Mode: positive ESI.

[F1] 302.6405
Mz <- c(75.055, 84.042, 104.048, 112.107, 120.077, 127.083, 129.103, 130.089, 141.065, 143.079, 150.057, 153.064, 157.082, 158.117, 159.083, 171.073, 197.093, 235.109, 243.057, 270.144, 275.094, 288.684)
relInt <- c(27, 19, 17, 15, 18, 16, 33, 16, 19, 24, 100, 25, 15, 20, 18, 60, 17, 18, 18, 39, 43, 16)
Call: Fragments with one fitting formula: 75.055 C2H7N2O+. Formula: undetermined. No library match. Retention 1.3 min.

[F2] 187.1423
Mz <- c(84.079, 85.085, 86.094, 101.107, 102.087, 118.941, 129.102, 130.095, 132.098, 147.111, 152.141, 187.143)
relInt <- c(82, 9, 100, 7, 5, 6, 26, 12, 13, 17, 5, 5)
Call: Fragments with one fitting formula: 147.111 C6H15N2O2+, 101.107 C5H13N2+. Formula: undetermined. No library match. Retention 2.2 min.

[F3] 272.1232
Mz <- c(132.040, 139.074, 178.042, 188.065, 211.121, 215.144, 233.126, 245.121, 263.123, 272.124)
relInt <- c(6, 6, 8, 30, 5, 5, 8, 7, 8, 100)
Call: Ion formula probably C14H19NNaO3+. Another ion of the same compound would help confirm this. Retention 3.0 min.

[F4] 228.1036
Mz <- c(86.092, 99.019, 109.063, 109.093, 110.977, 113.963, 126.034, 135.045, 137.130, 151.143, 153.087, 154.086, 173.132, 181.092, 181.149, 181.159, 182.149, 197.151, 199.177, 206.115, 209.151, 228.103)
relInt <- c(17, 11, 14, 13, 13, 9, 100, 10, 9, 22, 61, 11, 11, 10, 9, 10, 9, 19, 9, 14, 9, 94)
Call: Formula: undetermined. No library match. Retention 3.4 min.

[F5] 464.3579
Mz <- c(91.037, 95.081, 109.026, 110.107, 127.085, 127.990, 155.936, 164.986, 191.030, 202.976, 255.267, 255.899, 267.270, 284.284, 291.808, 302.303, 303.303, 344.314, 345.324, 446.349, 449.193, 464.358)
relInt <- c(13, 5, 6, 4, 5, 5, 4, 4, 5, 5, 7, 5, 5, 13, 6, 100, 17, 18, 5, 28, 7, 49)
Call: Likely the lipid HexSPB 18:0;O2 (C24H49NO7, [M+H]+). Retention 3.9 min.
Annotated peaks: 255.267 C17H35O+ | 302.303 C18H40NO2+ (C6H10O5 lost) | 344.314 C20H42NO3+ (C4H8O4 lost) | 446.349 C24H48NO6+ (H2O lost) | 464.358 C24H50NO7+ (precursor)

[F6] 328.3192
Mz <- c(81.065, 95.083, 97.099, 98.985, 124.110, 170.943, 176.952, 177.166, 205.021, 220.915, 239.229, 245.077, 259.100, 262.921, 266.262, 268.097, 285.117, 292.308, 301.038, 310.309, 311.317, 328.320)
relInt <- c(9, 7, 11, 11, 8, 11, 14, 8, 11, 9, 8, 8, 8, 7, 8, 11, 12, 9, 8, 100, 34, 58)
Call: Likely formula C20H41NO2 ([M+H]+, ion C20H42NO2+). Retention 4.4 min.
Candidates for C20H41NO2 [M+H]+, with the chance of each: NAE 18:0, CCCCCCCCCCCCCCCCCC(=O)NCCO, p=9% | N,N-Dimethylsphingosine, CCCCCCCCCCCCCC=CC(O)C(CO)N(C)C, p=4% | 6-(tetradecylamino)hexanoic acid, CCCCCCCCCCCCCCNCCCCCC(=O)O, p=4% | other, p=83%
Annotated peaks: 310.309 C20H40NO+ (H2O lost) | 328.320 C20H42NO2+ (precursor)

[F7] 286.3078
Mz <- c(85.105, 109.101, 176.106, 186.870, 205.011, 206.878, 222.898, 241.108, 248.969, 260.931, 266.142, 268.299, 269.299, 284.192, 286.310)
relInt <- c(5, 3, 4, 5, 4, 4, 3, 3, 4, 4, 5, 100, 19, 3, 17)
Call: Ion formula probably C18H40NO+. This scan alone may not settle the call. Retention 4.5 min.
Annotated peaks: 268.299 C18H38N+ (H2O lost) | 286.310 C18H40NO+ (precursor)

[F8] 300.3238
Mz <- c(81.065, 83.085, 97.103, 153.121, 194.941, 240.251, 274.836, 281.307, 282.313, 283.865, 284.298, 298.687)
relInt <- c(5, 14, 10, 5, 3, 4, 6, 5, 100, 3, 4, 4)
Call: Ion formula probably C19H42NO+. This scan alone may not settle the call. Retention 4.8 min.
Annotated peaks: 83.085 C6H11+ | 282.313 C19H40N+ (H2O lost)

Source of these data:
Source given for the study: Homo sapiens
Mass spectrometer: maXis
Preparation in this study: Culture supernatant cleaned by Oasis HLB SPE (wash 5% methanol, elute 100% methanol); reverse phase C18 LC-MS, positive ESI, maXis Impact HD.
Setting: anaerobic
Extract: SPE, 100% methanol elution
Material: culture supernatant
Strain: Clostridiales bacterium Strain 3 1 39B/D5
Method: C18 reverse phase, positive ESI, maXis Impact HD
Medium: brain heart infusion broth
Project: HMP cultures full set
Repository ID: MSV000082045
